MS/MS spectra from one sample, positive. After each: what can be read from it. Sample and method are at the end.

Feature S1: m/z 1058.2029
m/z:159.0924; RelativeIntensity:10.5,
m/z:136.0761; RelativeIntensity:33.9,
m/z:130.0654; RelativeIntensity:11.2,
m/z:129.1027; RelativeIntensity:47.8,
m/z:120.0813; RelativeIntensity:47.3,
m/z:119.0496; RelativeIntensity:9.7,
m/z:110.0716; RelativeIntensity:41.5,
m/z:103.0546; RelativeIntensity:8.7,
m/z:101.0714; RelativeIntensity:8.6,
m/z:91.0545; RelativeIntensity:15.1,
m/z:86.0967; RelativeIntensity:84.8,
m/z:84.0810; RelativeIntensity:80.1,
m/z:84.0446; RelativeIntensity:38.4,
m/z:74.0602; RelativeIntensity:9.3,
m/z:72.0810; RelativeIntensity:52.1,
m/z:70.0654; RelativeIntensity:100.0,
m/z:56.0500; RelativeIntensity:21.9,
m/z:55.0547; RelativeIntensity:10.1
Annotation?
Small ions: 130.0654 C9H8N+, 120.0813 C8H10N+, 103.0546 C8H7+, 101.0714 C4H9N2O+, 91.0545 C7H7+, 86.0967 C5H12N+, 84.0810 C5H10N+, 84.0446 C4H6NO+, 74.0602 C3H8NO+, 72.0810 C4H10N+, 70.0654 C4H8N+, 56.0500 C3H6N+, 55.0547 C4H7+. Commonly read as 120.0813 (phenylalanine immonium), 91.0545 (benzyl or tropylium), 86.0967 (leucine or isoleucine immonium), though other structures fit. Observed at 5.2 min.

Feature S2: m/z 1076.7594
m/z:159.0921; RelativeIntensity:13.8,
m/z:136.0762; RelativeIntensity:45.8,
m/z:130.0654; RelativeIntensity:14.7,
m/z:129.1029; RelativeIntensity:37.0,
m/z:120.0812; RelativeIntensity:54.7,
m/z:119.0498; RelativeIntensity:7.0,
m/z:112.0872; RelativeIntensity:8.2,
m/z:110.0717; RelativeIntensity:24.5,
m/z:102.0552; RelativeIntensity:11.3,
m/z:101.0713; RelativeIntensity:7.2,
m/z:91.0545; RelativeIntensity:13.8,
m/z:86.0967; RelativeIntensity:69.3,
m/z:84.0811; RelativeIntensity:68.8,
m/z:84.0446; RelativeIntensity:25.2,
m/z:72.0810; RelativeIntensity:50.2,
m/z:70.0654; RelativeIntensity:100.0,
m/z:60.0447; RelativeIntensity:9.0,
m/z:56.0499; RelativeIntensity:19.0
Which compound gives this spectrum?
Small ions: 159.0921 C10H11N2+, 130.0654 C9H8N+, 120.0812 C8H10N+, 102.0552 C4H8NO2+, 101.0713 C4H9N2O+, 91.0545 C7H7+, 86.0967 C5H12N+, 84.0811 C5H10N+, 84.0446 C4H6NO+, 72.0810 C4H10N+, 70.0654 C4H8N+, 60.0447 C2H6NO+, 56.0499 C3H6N+. Commonly read as 120.0812 (phenylalanine immonium), 86.0967 (leucine or isoleucine immonium), 84.0811 (lysine or pipecolate immonium), though other structures fit. Observed at 5.1 min.

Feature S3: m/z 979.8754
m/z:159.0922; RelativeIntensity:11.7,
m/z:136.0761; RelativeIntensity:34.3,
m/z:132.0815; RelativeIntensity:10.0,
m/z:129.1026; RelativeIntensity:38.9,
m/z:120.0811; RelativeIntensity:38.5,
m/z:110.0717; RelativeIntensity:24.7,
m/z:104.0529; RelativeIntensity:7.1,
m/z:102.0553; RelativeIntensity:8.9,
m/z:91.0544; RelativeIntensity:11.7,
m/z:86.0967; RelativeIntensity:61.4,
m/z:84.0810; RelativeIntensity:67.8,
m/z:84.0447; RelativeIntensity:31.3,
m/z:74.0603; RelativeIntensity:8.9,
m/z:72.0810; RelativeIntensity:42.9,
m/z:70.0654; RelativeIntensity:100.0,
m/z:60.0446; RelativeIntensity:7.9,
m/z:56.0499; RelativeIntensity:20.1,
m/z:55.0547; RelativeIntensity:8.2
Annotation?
Small ions: 159.0922 C10H11N2+, 132.0815 C9H10N+, 120.0811 C8H10N+, 102.0553 C4H8NO2+, 91.0544 C7H7+, 86.0967 C5H12N+, 84.0810 C5H10N+, 84.0447 C4H6NO+, 74.0603 C3H8NO+, 72.0810 C4H10N+, 70.0654 C4H8N+, 60.0446 C2H6NO+, 56.0499 C3H6N+, 55.0547 C4H7+. Commonly read as 120.0811 (phenylalanine immonium), 86.0967 (leucine or isoleucine immonium), 84.0810 (lysine or pipecolate immonium), though other structures fit. Observed at 5.2 min.

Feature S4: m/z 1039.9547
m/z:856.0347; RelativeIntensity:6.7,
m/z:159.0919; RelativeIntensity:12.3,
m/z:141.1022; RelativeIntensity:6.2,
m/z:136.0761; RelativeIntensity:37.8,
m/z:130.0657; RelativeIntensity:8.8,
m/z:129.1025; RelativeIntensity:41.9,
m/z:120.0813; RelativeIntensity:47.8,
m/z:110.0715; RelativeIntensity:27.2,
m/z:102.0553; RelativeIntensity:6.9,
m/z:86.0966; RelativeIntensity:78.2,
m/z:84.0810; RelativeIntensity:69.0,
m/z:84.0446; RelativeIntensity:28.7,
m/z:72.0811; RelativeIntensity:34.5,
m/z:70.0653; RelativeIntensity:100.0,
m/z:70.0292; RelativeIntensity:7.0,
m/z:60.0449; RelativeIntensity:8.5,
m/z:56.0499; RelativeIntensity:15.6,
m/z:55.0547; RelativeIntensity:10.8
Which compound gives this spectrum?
Small ions: 159.0919 C10H11N2+, 130.0657 C9H8N+, 120.0813 C8H10N+, 102.0553 C4H8NO2+, 86.0966 C5H12N+, 84.0810 C5H10N+, 84.0446 C4H6NO+, 72.0811 C4H10N+, 70.0653 C4H8N+, 70.0292 C3H4NO+, 60.0449 C2H6NO+, 56.0499 C3H6N+, 55.0547 C4H7+. Commonly read as 120.0813 (phenylalanine immonium), 86.0966 (leucine or isoleucine immonium), 84.0810 (lysine or pipecolate immonium), though other structures fit. Observed at 5.2 min.

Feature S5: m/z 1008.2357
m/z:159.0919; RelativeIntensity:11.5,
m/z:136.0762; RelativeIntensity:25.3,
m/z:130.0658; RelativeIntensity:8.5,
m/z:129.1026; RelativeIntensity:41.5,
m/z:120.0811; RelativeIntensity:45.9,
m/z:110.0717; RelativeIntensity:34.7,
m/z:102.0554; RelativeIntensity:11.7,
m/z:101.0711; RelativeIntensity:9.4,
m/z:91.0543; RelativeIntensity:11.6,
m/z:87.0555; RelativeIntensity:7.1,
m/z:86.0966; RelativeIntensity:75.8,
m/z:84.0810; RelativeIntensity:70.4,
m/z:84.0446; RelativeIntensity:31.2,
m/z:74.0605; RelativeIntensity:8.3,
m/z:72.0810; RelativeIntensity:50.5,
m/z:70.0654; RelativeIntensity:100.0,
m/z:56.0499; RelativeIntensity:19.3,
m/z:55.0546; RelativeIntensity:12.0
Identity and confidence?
Small ions: 159.0919 C10H11N2+, 130.0658 C9H8N+, 120.0811 C8H10N+, 102.0554 C4H8NO2+, 101.0711 C4H9N2O+, 91.0543 C7H7+, 87.0555 C3H7N2O+, 86.0966 C5H12N+, 84.0810 C5H10N+, 84.0446 C4H6NO+, 74.0605 C3H8NO+, 72.0810 C4H10N+, 70.0654 C4H8N+, 56.0499 C3H6N+, 55.0546 C4H7+. Commonly read as 120.0811 (phenylalanine immonium), 86.0966 (leucine or isoleucine immonium), 84.0810 (lysine or pipecolate immonium), though other structures fit. Observed at 5.2 min.

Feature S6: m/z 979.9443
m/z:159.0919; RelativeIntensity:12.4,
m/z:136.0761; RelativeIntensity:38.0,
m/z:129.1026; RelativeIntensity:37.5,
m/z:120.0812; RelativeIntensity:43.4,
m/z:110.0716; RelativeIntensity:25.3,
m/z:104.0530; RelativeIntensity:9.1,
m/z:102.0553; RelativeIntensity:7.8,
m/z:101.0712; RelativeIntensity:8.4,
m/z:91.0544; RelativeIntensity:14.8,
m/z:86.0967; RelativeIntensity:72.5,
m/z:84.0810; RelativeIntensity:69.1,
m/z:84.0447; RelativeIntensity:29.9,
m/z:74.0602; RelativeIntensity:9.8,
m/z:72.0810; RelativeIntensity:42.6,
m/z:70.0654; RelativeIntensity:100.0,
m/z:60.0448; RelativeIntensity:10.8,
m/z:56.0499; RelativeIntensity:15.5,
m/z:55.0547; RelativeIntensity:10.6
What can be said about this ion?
Small ions: 159.0919 C10H11N2+, 120.0812 C8H10N+, 102.0553 C4H8NO2+, 101.0712 C4H9N2O+, 91.0544 C7H7+, 86.0967 C5H12N+, 84.0810 C5H10N+, 84.0447 C4H6NO+, 74.0602 C3H8NO+, 72.0810 C4H10N+, 70.0654 C4H8N+, 60.0448 C2H6NO+, 56.0499 C3H6N+, 55.0547 C4H7+. Commonly read as 120.0812 (phenylalanine immonium), 86.0967 (leucine or isoleucine immonium), 84.0810 (lysine or pipecolate immonium), though other structures fit. Observed at 5.2 min.

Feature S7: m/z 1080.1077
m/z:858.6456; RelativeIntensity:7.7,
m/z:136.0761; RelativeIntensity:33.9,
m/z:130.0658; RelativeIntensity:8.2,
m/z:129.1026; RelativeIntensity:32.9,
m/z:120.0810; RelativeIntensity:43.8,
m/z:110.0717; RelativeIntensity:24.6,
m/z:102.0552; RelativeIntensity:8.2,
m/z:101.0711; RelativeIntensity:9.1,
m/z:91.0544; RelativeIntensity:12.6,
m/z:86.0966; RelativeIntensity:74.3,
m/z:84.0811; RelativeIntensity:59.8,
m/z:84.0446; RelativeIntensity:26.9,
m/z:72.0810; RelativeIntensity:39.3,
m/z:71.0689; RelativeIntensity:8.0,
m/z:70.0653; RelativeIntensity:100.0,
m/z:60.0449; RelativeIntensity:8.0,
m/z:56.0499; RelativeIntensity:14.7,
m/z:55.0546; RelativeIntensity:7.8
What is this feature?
Small ions: 130.0658 C9H8N+, 120.0810 C8H10N+, 102.0552 C4H8NO2+, 101.0711 C4H9N2O+, 91.0544 C7H7+, 86.0966 C5H12N+, 84.0811 C5H10N+, 84.0446 C4H6NO+, 72.0810 C4H10N+, 70.0653 C4H8N+, 60.0449 C2H6NO+, 56.0499 C3H6N+, 55.0546 C4H7+. Commonly read as 120.0810 (phenylalanine immonium), 86.0966 (leucine or isoleucine immonium), 84.0811 (lysine or pipecolate immonium), though other structures fit. Observed at 5.1 min.

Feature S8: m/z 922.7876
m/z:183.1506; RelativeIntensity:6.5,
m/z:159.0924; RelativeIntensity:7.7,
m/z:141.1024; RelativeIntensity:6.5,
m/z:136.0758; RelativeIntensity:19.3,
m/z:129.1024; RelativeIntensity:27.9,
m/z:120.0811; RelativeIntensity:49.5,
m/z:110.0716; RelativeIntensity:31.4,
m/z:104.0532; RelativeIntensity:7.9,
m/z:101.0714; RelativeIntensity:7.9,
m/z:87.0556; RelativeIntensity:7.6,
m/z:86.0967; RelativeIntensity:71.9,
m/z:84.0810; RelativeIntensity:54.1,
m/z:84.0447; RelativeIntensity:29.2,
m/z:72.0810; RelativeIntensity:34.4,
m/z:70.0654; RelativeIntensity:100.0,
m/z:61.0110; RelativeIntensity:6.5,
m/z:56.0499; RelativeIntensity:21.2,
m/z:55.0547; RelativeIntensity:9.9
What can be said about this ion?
Small ions: 120.0811 C8H10N+, 101.0714 C4H9N2O+, 87.0556 C3H7N2O+, 86.0967 C5H12N+, 84.0810 C5H10N+, 84.0447 C4H6NO+, 72.0810 C4H10N+, 70.0654 C4H8N+, 56.0499 C3H6N+, 55.0547 C4H7+. Commonly read as 120.0811 (phenylalanine immonium), 86.0967 (leucine or isoleucine immonium), 84.0810 (lysine or pipecolate immonium), though other structures fit. Observed at 5.2 min.

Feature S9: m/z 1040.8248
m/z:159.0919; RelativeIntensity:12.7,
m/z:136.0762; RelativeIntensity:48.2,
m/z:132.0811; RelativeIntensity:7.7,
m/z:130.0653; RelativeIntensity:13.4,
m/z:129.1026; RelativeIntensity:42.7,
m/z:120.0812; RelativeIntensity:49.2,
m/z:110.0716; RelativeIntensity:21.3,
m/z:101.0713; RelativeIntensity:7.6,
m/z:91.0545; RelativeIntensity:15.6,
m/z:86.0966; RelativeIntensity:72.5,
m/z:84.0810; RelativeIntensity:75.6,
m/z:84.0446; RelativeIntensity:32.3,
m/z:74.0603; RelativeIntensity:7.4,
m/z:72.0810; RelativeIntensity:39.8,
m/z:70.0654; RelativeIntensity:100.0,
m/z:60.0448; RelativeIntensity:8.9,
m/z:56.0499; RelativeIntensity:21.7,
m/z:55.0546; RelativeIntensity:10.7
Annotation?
Small ions: 159.0919 C10H11N2+, 132.0811 C9H10N+, 130.0653 C9H8N+, 120.0812 C8H10N+, 101.0713 C4H9N2O+, 91.0545 C7H7+, 86.0966 C5H12N+, 84.0810 C5H10N+, 84.0446 C4H6NO+, 74.0603 C3H8NO+, 72.0810 C4H10N+, 70.0654 C4H8N+, 60.0448 C2H6NO+, 56.0499 C3H6N+, 55.0546 C4H7+. Commonly read as 120.0812 (phenylalanine immonium), 91.0545 (benzyl or tropylium), 86.0966 (leucine or isoleucine immonium), though other structures fit. Observed at 5.2 min.

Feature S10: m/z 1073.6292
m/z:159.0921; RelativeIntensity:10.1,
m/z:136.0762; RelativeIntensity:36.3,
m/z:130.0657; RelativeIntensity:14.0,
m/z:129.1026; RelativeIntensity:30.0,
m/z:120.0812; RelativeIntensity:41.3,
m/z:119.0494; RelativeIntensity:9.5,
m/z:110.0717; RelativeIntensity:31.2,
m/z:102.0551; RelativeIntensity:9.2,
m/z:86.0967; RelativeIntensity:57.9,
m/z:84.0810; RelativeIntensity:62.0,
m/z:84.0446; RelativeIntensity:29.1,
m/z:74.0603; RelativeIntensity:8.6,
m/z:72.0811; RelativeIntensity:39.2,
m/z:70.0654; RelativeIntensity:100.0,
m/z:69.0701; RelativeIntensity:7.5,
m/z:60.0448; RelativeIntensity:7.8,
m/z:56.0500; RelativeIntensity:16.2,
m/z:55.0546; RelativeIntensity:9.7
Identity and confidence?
Tentative composition C50H97N4O16S2+. Another ion of the same compound would help confirm this. Estimated probability 0.57. Observed at 5.2 min.
Fragment ions: m/z 55.0546 C4H7+; m/z 56.0500 C3H6N+; m/z 60.0448 C2H6NO+; m/z 69.0701 C5H9+; m/z 70.0654 C4H8N+; m/z 72.0811 C4H10N+; m/z 74.0603 C3H8NO+; m/z 84.0446 C4H6NO+; m/z 84.0810 C5H10N+; m/z 86.0967 C5H12N+; m/z 102.0551 C4H8NO2+; m/z 110.0717 C5H8N3+; m/z 119.0494 C8H7O+; m/z 120.0812 C8H10N+; m/z 129.1026 C6H13N2O+; m/z 130.0657 C9H8N+; m/z 136.0762 C8H10NO+; m/z 159.0921 C10H11N2+

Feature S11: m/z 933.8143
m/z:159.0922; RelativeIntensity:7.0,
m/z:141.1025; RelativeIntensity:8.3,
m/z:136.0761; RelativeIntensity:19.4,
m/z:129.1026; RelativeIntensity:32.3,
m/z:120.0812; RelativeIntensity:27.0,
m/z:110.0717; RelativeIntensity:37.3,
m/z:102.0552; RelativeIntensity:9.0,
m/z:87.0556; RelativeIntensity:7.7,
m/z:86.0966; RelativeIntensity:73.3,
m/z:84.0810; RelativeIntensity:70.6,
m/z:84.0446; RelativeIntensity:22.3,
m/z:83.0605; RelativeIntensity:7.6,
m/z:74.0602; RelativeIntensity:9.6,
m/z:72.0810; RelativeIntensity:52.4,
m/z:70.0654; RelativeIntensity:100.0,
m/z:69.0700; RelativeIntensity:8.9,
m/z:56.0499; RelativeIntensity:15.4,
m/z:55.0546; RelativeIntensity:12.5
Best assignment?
Small ions: 159.0922 C10H11N2+, 120.0812 C8H10N+, 102.0552 C4H8NO2+, 87.0556 C3H7N2O+, 86.0966 C5H12N+, 84.0810 C5H10N+, 84.0446 C4H6NO+, 83.0605 C4H7N2+, 74.0602 C3H8NO+, 72.0810 C4H10N+, 70.0654 C4H8N+, 69.0700 C5H9+, 56.0499 C3H6N+, 55.0546 C4H7+. Commonly read as 120.0812 (phenylalanine immonium), 86.0966 (leucine or isoleucine immonium), 84.0810 (lysine or pipecolate immonium), though other structures fit. Observed at 5.2 min.

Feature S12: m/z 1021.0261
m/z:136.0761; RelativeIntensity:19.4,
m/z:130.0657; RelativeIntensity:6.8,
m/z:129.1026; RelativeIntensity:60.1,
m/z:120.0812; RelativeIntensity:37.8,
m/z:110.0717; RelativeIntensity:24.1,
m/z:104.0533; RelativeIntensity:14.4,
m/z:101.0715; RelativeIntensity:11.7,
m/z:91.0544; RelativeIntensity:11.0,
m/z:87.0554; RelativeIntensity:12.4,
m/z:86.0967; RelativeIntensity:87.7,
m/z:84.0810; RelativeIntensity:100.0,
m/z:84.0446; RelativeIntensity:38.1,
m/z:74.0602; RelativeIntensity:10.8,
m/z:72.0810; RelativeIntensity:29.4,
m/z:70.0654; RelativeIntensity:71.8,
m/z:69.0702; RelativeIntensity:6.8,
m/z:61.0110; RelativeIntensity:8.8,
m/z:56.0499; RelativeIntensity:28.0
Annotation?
Small ions: 130.0657 C9H8N+, 120.0812 C8H10N+, 101.0715 C4H9N2O+, 91.0544 C7H7+, 87.0554 C3H7N2O+, 86.0967 C5H12N+, 84.0810 C5H10N+, 84.0446 C4H6NO+, 74.0602 C3H8NO+, 72.0810 C4H10N+, 70.0654 C4H8N+, 69.0702 C5H9+, 56.0499 C3H6N+. Commonly read as 120.0812 (phenylalanine immonium), 86.0967 (leucine or isoleucine immonium), 84.0810 (lysine or pipecolate immonium), though other structures fit. Observed at 5.2 min.

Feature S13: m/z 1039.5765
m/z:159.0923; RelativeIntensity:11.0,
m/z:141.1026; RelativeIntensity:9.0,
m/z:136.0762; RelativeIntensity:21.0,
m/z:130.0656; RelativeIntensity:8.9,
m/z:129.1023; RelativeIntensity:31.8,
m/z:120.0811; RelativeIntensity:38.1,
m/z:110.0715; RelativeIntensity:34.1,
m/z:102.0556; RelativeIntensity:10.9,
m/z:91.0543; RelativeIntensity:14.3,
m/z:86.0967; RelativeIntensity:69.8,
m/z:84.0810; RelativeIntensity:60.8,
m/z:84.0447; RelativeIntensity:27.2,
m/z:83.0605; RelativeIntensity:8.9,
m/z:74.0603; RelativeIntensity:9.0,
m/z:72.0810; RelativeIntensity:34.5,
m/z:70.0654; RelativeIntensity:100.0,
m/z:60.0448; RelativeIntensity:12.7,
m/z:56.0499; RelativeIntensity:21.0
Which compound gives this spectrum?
Small ions: 130.0656 C9H8N+, 120.0811 C8H10N+, 102.0556 C4H8NO2+, 91.0543 C7H7+, 86.0967 C5H12N+, 84.0810 C5H10N+, 84.0447 C4H6NO+, 83.0605 C4H7N2+, 74.0603 C3H8NO+, 72.0810 C4H10N+, 70.0654 C4H8N+, 60.0448 C2H6NO+, 56.0499 C3H6N+. Commonly read as 120.0811 (phenylalanine immonium), 86.0967 (leucine or isoleucine immonium), 84.0810 (lysine or pipecolate immonium), though other structures fit. Observed at 5.2 min.

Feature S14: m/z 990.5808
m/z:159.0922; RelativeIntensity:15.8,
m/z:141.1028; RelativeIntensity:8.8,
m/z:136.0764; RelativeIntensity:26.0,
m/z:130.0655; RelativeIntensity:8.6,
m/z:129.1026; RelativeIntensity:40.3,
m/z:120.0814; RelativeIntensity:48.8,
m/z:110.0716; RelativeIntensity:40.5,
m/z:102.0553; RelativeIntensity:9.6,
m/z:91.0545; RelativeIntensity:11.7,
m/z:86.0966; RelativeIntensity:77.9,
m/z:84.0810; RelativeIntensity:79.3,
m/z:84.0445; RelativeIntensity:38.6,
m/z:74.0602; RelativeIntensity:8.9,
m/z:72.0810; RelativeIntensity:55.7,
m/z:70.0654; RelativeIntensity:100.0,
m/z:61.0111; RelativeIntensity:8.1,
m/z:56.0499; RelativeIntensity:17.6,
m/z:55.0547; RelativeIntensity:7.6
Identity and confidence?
Small ions: 159.0922 C10H11N2+, 130.0655 C9H8N+, 120.0814 C8H10N+, 102.0553 C4H8NO2+, 91.0545 C7H7+, 86.0966 C5H12N+, 84.0810 C5H10N+, 84.0445 C4H6NO+, 74.0602 C3H8NO+, 72.0810 C4H10N+, 70.0654 C4H8N+, 56.0499 C3H6N+, 55.0547 C4H7+. Commonly read as 159.0922 (tryptophan immonium), 120.0814 (phenylalanine immonium), 86.0966 (leucine or isoleucine immonium), though other structures fit. Observed at 5.2 min.

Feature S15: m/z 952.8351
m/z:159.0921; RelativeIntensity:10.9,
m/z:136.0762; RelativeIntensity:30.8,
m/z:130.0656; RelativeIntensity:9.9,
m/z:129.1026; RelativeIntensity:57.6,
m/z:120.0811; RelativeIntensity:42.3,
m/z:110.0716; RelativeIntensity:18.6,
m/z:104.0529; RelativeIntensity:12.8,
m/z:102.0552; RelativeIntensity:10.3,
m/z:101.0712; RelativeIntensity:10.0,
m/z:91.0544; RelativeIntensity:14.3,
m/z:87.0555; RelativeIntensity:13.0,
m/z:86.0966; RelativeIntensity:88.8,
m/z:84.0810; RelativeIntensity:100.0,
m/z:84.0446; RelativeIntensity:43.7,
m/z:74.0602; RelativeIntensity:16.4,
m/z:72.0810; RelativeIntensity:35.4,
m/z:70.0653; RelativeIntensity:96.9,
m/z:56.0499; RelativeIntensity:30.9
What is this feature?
Small ions: 159.0921 C10H11N2+, 130.0656 C9H8N+, 120.0811 C8H10N+, 102.0552 C4H8NO2+, 101.0712 C4H9N2O+, 91.0544 C7H7+, 87.0555 C3H7N2O+, 86.0966 C5H12N+, 84.0810 C5H10N+, 84.0446 C4H6NO+, 74.0602 C3H8NO+, 72.0810 C4H10N+, 70.0653 C4H8N+, 56.0499 C3H6N+. Commonly read as 120.0811 (phenylalanine immonium), 86.0966 (leucine or isoleucine immonium), 84.0810 (lysine or pipecolate immonium), though other structures fit. Observed at 5.1 min.

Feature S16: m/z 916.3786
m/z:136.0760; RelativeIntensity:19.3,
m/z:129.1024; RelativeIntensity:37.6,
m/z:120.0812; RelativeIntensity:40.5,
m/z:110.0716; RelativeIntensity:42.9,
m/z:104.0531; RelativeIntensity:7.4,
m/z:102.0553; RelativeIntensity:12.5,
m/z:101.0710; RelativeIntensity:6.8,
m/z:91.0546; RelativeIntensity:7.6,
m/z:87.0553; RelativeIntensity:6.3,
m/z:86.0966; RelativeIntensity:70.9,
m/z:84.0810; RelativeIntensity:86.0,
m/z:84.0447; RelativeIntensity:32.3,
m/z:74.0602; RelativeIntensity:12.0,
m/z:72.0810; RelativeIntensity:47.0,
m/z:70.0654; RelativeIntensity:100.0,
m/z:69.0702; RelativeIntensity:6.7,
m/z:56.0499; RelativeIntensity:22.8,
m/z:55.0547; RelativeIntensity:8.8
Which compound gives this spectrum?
Small ions: 120.0812 C8H10N+, 102.0553 C4H8NO2+, 101.0710 C4H9N2O+, 91.0546 C7H7+, 87.0553 C3H7N2O+, 86.0966 C5H12N+, 84.0810 C5H10N+, 84.0447 C4H6NO+, 74.0602 C3H8NO+, 72.0810 C4H10N+, 70.0654 C4H8N+, 69.0702 C5H9+, 56.0499 C3H6N+, 55.0547 C4H7+. Commonly read as 120.0812 (phenylalanine immonium), 86.0966 (leucine or isoleucine immonium), 84.0810 (lysine or pipecolate immonium), though other structures fit. Observed at 5.2 min.

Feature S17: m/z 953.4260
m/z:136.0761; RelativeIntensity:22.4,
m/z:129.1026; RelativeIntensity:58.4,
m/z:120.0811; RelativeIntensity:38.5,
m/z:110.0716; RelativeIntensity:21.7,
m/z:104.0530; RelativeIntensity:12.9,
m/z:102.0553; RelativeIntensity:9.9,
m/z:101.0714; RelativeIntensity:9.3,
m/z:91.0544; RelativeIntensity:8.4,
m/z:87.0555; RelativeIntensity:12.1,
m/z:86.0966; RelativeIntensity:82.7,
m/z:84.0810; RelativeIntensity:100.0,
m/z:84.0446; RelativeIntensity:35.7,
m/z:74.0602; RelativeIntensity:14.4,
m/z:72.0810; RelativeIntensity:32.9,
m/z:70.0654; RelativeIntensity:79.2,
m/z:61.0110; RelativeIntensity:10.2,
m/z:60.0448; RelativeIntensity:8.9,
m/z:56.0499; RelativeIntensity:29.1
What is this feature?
Small ions: 120.0811 C8H10N+, 102.0553 C4H8NO2+, 101.0714 C4H9N2O+, 91.0544 C7H7+, 87.0555 C3H7N2O+, 86.0966 C5H12N+, 84.0810 C5H10N+, 84.0446 C4H6NO+, 74.0602 C3H8NO+, 72.0810 C4H10N+, 70.0654 C4H8N+, 60.0448 C2H6NO+, 56.0499 C3H6N+. Commonly read as 120.0811 (phenylalanine immonium), 86.0966 (leucine or isoleucine immonium), 84.0810 (lysine or pipecolate immonium), though other structures fit. Observed at 5.2 min.

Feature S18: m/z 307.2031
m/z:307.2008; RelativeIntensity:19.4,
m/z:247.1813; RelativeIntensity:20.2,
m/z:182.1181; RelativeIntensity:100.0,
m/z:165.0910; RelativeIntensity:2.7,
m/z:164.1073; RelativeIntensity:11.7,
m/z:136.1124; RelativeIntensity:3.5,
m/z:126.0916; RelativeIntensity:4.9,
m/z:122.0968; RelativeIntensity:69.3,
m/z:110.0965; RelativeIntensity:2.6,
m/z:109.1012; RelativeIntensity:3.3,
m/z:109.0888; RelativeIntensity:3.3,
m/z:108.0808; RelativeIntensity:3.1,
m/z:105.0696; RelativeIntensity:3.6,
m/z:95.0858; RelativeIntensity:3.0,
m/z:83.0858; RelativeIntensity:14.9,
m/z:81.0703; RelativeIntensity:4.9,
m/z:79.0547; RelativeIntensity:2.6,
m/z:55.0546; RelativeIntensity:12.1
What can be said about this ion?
Tentative composition C17H27N2O3+. Estimated probability 0.51. Observed at 5.2 min.
Fragment ions: m/z 55.0546 C4H7+; m/z 81.0703 C6H9+; m/z 83.0858 C6H11+; m/z 122.0968 C8H12N+ (loss of C9H15NO3); m/z 126.0916 C7H12NO+ (loss of C10H15NO2); m/z 164.1073 C10H14NO+ (loss of C7H13NO2); m/z 182.1181 C10H16NO2+ (loss of C7H11NO); m/z 247.1813 C15H23N2O+ (loss of C2H4O2); m/z 307.2008 precursor

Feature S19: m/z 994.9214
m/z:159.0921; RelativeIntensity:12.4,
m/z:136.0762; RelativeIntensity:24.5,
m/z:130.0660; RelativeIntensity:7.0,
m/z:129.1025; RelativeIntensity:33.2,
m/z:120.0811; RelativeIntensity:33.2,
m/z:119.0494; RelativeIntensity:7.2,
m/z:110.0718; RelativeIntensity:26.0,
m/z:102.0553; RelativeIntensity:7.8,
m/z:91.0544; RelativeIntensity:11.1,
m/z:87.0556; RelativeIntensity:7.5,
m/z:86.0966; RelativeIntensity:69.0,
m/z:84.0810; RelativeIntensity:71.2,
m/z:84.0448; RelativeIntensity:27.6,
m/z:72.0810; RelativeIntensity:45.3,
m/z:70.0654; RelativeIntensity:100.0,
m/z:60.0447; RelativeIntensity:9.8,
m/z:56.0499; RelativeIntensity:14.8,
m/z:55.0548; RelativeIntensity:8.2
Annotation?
Small ions: 159.0921 C10H11N2+, 130.0660 C9H8N+, 120.0811 C8H10N+, 102.0553 C4H8NO2+, 91.0544 C7H7+, 87.0556 C3H7N2O+, 86.0966 C5H12N+, 84.0810 C5H10N+, 84.0448 C4H6NO+, 72.0810 C4H10N+, 70.0654 C4H8N+, 60.0447 C2H6NO+, 56.0499 C3H6N+, 55.0548 C4H7+. Commonly read as 120.0811 (phenylalanine immonium), 86.0966 (leucine or isoleucine immonium), 84.0810 (lysine or pipecolate immonium), though other structures fit. Observed at 5.1 min.

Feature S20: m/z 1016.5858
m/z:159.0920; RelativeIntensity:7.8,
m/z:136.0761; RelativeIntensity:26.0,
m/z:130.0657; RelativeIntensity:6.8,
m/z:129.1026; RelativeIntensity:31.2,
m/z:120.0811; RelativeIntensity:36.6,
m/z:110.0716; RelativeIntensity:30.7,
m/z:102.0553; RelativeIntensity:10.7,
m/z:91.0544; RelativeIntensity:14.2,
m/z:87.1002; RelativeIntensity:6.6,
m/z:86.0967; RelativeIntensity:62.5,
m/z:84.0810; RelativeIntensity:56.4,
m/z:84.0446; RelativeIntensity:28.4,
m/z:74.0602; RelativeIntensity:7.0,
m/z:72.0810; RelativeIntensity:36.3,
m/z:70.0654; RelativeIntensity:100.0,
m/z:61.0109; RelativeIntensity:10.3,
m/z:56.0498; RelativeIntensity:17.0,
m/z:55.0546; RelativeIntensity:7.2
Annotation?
Small ions: 159.0920 C10H11N2+, 130.0657 C9H8N+, 120.0811 C8H10N+, 102.0553 C4H8NO2+, 91.0544 C7H7+, 86.0967 C5H12N+, 84.0810 C5H10N+, 84.0446 C4H6NO+, 74.0602 C3H8NO+, 72.0810 C4H10N+, 70.0654 C4H8N+, 56.0498 C3H6N+, 55.0546 C4H7+. Commonly read as 120.0811 (phenylalanine immonium), 86.0967 (leucine or isoleucine immonium), 84.0810 (lysine or pipecolate immonium), though other structures fit. Observed at 5.1 min.

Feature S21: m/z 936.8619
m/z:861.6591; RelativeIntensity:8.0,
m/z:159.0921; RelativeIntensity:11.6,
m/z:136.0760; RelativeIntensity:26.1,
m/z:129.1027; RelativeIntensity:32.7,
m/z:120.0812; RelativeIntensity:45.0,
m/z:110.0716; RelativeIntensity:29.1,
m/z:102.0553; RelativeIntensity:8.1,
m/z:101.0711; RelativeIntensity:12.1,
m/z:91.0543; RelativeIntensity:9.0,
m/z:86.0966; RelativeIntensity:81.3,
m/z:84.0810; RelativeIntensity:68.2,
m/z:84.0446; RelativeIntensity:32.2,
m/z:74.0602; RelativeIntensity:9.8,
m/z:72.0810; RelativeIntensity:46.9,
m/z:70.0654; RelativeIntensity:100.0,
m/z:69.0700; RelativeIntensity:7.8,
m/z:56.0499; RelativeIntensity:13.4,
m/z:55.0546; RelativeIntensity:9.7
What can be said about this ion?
Small ions: 159.0921 C10H11N2+, 120.0812 C8H10N+, 102.0553 C4H8NO2+, 101.0711 C4H9N2O+, 91.0543 C7H7+, 86.0966 C5H12N+, 84.0810 C5H10N+, 84.0446 C4H6NO+, 74.0602 C3H8NO+, 72.0810 C4H10N+, 70.0654 C4H8N+, 69.0700 C5H9+, 56.0499 C3H6N+, 55.0546 C4H7+. Commonly read as 120.0812 (phenylalanine immonium), 86.0966 (leucine or isoleucine immonium), 84.0810 (lysine or pipecolate immonium), though other structures fit. Observed at 5.1 min.

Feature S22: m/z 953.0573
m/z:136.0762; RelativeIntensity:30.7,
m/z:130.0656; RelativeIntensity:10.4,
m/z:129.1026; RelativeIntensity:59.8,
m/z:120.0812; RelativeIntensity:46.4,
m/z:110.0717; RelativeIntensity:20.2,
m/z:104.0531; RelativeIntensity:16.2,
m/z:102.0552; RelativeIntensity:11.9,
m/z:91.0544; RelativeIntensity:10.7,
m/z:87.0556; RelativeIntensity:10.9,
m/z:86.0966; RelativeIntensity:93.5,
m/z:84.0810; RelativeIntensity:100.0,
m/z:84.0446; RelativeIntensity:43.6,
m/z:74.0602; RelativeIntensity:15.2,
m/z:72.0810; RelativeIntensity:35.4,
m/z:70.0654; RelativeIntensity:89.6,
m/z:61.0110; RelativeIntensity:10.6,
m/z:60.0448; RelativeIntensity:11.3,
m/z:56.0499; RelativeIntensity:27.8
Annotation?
Small ions: 130.0656 C9H8N+, 120.0812 C8H10N+, 102.0552 C4H8NO2+, 91.0544 C7H7+, 87.0556 C3H7N2O+, 86.0966 C5H12N+, 84.0810 C5H10N+, 84.0446 C4H6NO+, 74.0602 C3H8NO+, 72.0810 C4H10N+, 70.0654 C4H8N+, 60.0448 C2H6NO+, 56.0499 C3H6N+. Commonly read as 120.0812 (phenylalanine immonium), 86.0966 (leucine or isoleucine immonium), 84.0810 (lysine or pipecolate immonium), though other structures fit. Observed at 5.1 min.

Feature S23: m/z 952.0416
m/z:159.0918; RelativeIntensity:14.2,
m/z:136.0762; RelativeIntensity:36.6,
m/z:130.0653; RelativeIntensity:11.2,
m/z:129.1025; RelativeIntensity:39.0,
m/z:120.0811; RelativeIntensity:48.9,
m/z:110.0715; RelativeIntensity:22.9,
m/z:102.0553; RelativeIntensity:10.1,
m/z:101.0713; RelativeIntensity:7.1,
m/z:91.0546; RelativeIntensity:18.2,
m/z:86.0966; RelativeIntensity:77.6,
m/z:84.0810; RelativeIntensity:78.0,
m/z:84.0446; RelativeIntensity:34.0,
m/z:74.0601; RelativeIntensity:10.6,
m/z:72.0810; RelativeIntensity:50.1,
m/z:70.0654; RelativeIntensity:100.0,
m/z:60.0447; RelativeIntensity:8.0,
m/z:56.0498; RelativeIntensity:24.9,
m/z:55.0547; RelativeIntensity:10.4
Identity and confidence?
Small ions: 159.0918 C10H11N2+, 130.0653 C9H8N+, 120.0811 C8H10N+, 102.0553 C4H8NO2+, 101.0713 C4H9N2O+, 91.0546 C7H7+, 86.0966 C5H12N+, 84.0810 C5H10N+, 84.0446 C4H6NO+, 74.0601 C3H8NO+, 72.0810 C4H10N+, 70.0654 C4H8N+, 60.0447 C2H6NO+, 56.0498 C3H6N+, 55.0547 C4H7+. Commonly read as 120.0811 (phenylalanine immonium), 91.0546 (benzyl or tropylium), 86.0966 (leucine or isoleucine immonium), though other structures fit. Observed at 5.1 min.

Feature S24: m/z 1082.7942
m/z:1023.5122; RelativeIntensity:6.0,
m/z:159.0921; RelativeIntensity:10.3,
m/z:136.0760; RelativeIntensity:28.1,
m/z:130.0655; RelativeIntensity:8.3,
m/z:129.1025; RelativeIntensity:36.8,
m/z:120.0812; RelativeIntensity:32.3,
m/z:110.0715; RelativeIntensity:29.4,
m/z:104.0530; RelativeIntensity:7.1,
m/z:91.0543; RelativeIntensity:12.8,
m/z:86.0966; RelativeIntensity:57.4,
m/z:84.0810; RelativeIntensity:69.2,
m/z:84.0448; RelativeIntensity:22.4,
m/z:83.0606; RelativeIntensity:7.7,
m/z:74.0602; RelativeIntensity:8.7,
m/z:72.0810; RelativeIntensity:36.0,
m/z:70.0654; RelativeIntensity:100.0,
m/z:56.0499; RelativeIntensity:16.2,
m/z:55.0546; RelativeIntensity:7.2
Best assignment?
Small ions: 159.0921 C10H11N2+, 130.0655 C9H8N+, 120.0812 C8H10N+, 91.0543 C7H7+, 86.0966 C5H12N+, 84.0810 C5H10N+, 84.0448 C4H6NO+, 83.0606 C4H7N2+, 74.0602 C3H8NO+, 72.0810 C4H10N+, 70.0654 C4H8N+, 56.0499 C3H6N+, 55.0546 C4H7+. Commonly read as 120.0812 (phenylalanine immonium), 86.0966 (leucine or isoleucine immonium), 84.0810 (lysine or pipecolate immonium), though other structures fit. Observed at 5.2 min.

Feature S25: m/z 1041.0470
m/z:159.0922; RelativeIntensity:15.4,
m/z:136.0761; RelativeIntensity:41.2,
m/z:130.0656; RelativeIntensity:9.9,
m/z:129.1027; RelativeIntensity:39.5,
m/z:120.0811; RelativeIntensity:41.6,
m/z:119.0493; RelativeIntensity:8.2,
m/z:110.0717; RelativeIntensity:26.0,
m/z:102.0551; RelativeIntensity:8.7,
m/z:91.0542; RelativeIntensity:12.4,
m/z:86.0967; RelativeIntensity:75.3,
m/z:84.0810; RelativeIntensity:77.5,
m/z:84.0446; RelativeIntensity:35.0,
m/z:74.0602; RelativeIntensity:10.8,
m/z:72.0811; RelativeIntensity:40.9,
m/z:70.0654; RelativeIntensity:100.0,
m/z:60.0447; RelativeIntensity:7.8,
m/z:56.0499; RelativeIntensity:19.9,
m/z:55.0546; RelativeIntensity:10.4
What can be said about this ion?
Small ions: 159.0922 C10H11N2+, 130.0656 C9H8N+, 120.0811 C8H10N+, 102.0551 C4H8NO2+, 91.0542 C7H7+, 86.0967 C5H12N+, 84.0810 C5H10N+, 84.0446 C4H6NO+, 74.0602 C3H8NO+, 72.0811 C4H10N+, 70.0654 C4H8N+, 60.0447 C2H6NO+, 56.0499 C3H6N+, 55.0546 C4H7+. Commonly read as 159.0922 (tryptophan immonium), 120.0811 (phenylalanine immonium), 86.0967 (leucine or isoleucine immonium), though other structures fit. Observed at 5.2 min.

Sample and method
Organism: Mus musculus
Mass spectrometer: Q Exactive
Study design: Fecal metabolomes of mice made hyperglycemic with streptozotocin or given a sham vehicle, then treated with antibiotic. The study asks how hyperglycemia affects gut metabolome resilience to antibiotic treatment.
Material: feces
Strain: C57BL/6J
Method: Q Exactive
Study: Hyperglycemic Gut Antibiotic Resilience
MassIVE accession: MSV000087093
